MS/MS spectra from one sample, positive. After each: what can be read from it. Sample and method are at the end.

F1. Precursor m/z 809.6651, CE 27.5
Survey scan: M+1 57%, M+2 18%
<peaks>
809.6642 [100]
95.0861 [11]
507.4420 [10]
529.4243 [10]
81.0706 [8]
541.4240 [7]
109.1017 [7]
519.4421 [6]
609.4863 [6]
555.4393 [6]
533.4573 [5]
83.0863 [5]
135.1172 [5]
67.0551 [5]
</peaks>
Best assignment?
Tentative composition C50H90NaO6+. Observed at 1072 s.
Assigned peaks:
  809.6642: C50H90NaO6+ precursor
  609.4863: C38H66NaO4+
  555.4393: C34H60NaO4+
  541.4240: C33H58NaO4+
  529.4243: C32H58NaO4+
  109.1017: C8H13+
  95.0861: C7H11+
  83.0863: C6H11+
  81.0706: C6H9+
  67.0551: C5H7+

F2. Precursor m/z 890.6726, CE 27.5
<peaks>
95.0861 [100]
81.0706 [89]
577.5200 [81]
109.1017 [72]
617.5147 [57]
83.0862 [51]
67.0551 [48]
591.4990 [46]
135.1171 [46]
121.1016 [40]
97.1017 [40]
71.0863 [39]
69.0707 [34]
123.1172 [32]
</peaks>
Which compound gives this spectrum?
Small ions: 109.1017 C8H13+, 97.1017 C7H13+, 95.0861 C7H11+, 83.0862 C6H11+, 81.0706 C6H9+, 71.0863 C5H11+, 69.0707 C5H9+, 67.0551 C5H7+. The spectrum may be mixed. Observed at 1072 s.

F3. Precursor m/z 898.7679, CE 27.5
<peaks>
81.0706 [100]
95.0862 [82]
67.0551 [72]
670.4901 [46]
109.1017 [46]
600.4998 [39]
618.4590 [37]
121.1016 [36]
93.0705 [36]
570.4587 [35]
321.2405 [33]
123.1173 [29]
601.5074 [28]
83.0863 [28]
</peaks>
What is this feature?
Small ions: 109.1017 C8H13+, 95.0862 C7H11+, 93.0705 C7H9+, 83.0863 C6H11+, 81.0706 C6H9+, 67.0551 C5H7+. The spectrum may be mixed. Observed at 1072 s.

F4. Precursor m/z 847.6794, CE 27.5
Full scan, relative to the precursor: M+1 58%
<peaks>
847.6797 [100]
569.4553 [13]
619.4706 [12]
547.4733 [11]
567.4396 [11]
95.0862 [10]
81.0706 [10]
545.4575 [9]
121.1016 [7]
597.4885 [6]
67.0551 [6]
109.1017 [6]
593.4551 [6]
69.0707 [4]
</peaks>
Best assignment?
Likely formula C53H92O6 ([M+Na]+, ion C53H92NaO6+). Class: Glycerolipids. Observed at 1073 s.
Assigned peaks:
  847.6797: C53H92NaO6+ precursor
  597.4885: C37H66NaO4+
  593.4551: C37H62NaO4+
  569.4553: C35H62NaO4+
  567.4396: C35H60NaO4+
  109.1017: C8H13+
  95.0862: C7H11+
  81.0706: C6H9+
  69.0707: C5H9+
  67.0551: C5H7+

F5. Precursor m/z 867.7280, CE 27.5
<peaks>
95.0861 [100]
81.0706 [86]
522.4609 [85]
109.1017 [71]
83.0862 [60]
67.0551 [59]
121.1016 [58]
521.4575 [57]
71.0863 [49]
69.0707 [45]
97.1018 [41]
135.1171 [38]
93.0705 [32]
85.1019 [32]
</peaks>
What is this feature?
Tentative composition C55H96NO6+. Observed at 1073 s.

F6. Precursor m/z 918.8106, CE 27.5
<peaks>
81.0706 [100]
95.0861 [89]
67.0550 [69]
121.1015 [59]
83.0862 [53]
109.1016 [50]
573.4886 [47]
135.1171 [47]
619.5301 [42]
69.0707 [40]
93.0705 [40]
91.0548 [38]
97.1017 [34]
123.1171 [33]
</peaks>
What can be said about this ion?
Likely formula C57H104O7 ([M+NH4]+, ion C57H108NO7+). The spectrum may be mixed. Observed at 1073 s.
Assigned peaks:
  573.4886: C37H65O4+
  109.1016: C8H13+
  97.1017: C7H13+
  95.0861: C7H11+
  93.0705: C7H9+
  91.0548: C7H7+
  83.0862: C6H11+
  81.0706: C6H9+
  69.0707: C5H9+
  67.0550: C5H7+

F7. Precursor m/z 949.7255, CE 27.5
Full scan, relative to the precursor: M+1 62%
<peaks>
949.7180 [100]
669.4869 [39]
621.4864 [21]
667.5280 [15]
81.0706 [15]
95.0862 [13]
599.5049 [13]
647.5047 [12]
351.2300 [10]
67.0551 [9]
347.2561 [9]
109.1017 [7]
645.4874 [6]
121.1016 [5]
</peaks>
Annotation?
Small ions: 109.1017 C8H13+, 95.0862 C7H11+, 81.0706 C6H9+, 67.0551 C5H7+. Observed at 1074 s.

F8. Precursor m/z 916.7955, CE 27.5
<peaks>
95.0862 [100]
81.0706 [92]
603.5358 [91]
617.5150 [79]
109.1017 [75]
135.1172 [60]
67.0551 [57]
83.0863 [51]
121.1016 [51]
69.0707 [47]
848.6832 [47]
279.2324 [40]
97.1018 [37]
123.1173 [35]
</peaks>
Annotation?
Tentative composition C57H106NO7+. The spectrum may be mixed. Observed at 1074 s.
Assigned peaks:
  617.5150: C39H69O5+
  603.5358: C39H71O4+
  279.2324: C18H31O2+
  109.1017: C8H13+
  97.1018: C7H13+
  95.0862: C7H11+
  83.0863: C6H11+
  81.0706: C6H9+
  69.0707: C5H9+
  67.0551: C5H7+

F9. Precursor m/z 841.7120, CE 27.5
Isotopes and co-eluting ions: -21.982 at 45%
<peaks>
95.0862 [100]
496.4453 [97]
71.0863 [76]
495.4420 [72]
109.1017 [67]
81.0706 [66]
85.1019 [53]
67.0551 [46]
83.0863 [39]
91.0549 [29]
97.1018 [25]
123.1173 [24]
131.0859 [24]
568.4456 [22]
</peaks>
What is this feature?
Tentative composition C53H94NO6+. Observed at 1076 s.

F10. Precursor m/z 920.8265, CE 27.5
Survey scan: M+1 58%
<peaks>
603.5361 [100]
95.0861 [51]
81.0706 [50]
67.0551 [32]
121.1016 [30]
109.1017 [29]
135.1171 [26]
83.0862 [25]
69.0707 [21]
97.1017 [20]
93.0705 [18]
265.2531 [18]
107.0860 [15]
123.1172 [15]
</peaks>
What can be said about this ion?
Small ions: 109.1017 C8H13+, 107.0860 C8H11+, 97.1017 C7H13+, 95.0861 C7H11+, 93.0705 C7H9+, 83.0862 C6H11+, 81.0706 C6H9+, 69.0707 C5H9+, 67.0551 C5H7+. Observed at 1076 s.

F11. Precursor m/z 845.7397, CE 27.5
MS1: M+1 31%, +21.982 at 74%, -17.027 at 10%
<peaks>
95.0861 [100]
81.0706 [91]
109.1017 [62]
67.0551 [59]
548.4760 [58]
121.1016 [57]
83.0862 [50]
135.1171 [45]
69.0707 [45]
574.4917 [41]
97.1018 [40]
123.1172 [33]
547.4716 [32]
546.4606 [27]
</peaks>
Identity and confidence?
Small ions: 109.1017 C8H13+, 97.1018 C7H13+, 95.0861 C7H11+, 83.0862 C6H11+, 81.0706 C6H9+, 69.0707 C5H9+, 67.0551 C5H7+. Observed at 1076 s.

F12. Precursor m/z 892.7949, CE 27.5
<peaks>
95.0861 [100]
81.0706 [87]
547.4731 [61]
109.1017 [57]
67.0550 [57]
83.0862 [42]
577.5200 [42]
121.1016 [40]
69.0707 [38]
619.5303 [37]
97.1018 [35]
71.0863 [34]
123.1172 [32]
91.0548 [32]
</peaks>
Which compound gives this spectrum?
Tentative composition C55H106NO7+. The spectrum may be mixed. Observed at 1077 s.
Assigned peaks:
  577.5200: C37H69O4+
  547.4731: C35H63O4+
  109.1017: C8H13+
  97.1018: C7H13+
  95.0861: C7H11+
  91.0548: C7H7+
  83.0862: C6H11+
  81.0706: C6H9+
  71.0863: C5H11+
  69.0707: C5H9+
  67.0550: C5H7+

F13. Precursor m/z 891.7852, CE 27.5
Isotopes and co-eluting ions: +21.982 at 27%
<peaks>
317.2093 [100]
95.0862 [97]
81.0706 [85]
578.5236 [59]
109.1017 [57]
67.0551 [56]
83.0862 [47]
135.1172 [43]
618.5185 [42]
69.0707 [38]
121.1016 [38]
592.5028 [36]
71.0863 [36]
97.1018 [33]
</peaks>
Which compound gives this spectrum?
Ion formula C55H104NO7+; adduct and structure open. Class: Glycerolipids. What was isolated is the M+1 isotope of that ion. Observed at 1077 s.

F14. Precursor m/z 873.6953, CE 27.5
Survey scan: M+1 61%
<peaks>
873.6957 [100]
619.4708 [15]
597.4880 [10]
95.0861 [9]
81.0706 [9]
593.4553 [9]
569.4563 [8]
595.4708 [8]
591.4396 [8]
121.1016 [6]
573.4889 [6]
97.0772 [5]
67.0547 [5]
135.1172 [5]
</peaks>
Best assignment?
Tentative composition C55H94NaO6+. Observed at 1078 s.
Assigned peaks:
  873.6957: C55H94NaO6+ precursor
  619.4708: C39H64NaO4+
  597.4880: C37H66NaO4+
  595.4708: C37H64NaO4+
  593.4553: C37H62NaO4+
  591.4396: C37H60NaO4+
  569.4563: C35H62NaO4+
  95.0861: C7H11+
  81.0706: C6H9+
  67.0547: C5H7+

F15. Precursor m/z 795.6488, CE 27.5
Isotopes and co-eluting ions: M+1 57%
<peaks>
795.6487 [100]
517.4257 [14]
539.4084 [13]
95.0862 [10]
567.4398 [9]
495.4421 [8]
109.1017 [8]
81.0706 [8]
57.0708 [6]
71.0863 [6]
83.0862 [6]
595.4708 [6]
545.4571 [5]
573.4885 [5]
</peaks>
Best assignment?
Likely formula C49H88O6 ([M+Na]+, ion C49H88NaO6+). Class: Glycerolipids. Observed at 1079 s.
Assigned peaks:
  795.6487: C49H88NaO6+ precursor
  595.4708: C37H64NaO4+
  573.4885: C35H66NaO4+
  567.4398: C35H60NaO4+
  545.4571: C33H62NaO4+
  539.4084: C33H56NaO4+
  517.4257: C31H58NaO4+
  109.1017: C8H13+
  95.0862: C7H11+
  83.0862: C6H11+
  81.0706: C6H9+
  71.0863: C5H11+
  57.0708: C4H9+

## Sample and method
Source: Homo sapiens
Acquired on: Thermo Q Exactive Orbitrap
Sample: extract: hexane phase (neutral lipids); clinical group: healthy; material: adipose tissue; extraction phase: HEX; chromatography: Reversed phase; Thermo Accucore C18 (150 x 2.1mm,2.6um); sample source: Gluteal WAT
Project: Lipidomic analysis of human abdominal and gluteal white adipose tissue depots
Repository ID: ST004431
